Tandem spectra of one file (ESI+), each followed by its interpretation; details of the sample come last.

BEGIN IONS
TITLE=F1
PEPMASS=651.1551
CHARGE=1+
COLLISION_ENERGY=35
271.0605 75 C15H11O5+
425.2802 4
433.1123 8 C21H21O10+
475.1232 5 C23H23O11+ (C6H8O6 lost)
479.8560 6
482.4242 5
501.1006 3
517.7212 10
518.0930 4
518.4697 7
518.8491 3
519.1149 100 C24H23O13+ (C5H8O4 lost)
519.2153 5
520.2153 4
559.4491 4
560.3256 9
561.1992 8
562.9583 11
565.1680 8
612.6537 9
613.6945 5
614.7471 6
END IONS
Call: Ion formula probably C29H31O17+. This spectrum alone may not be enough to confirm it. (p = 0.82). tR 5352 s.

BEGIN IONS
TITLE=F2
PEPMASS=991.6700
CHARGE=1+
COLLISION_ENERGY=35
478.3297 22
479.3318 5
496.3404 100
497.3438 21
510.3562 7
516.9745 3
561.1961 2
599.4396 28 C29H64N2O8P+
600.4437 7
750.2095 2
843.1044 4
964.8358 3
967.4222 3
END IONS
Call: Ion formula probably C48H101N2O14P2+. (p = 0.65). tR 5360 s.

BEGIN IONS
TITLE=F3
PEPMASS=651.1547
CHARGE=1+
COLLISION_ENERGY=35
271.0606 95 C15H11O5+
433.1147 9 C21H21O10+
475.1243 7 C23H23O11+ (C6H8O6 lost)
481.1448 3
516.7241 2
516.9770 7
518.0823 2
519.1146 100 C24H23O13+ (C5H8O4 lost)
519.2132 4
519.5931 2
520.3420 4
560.3229 5
560.7590 3
561.2014 7
561.6423 2
561.7707 2
562.5200 3
562.9514 2
565.1535 9 C26H29O14+ (C3H2O3 lost)
613.7014 4
614.2933 15
614.7403 9
END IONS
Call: Ion formula probably C29H31O17+. This spectrum alone may not be enough to confirm it. (p = 0.84). tR 5403 s.

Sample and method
Listed for the study as a whole: Petroselinum crispum, blank sample
Acquired on: LTQ-FT (Thermo Fisher Scientific)
Run details: tissue: shoot; treatment: cultivation shelf grown; cultivar: Paramount
Dataset: LC-MS analysis of parsley
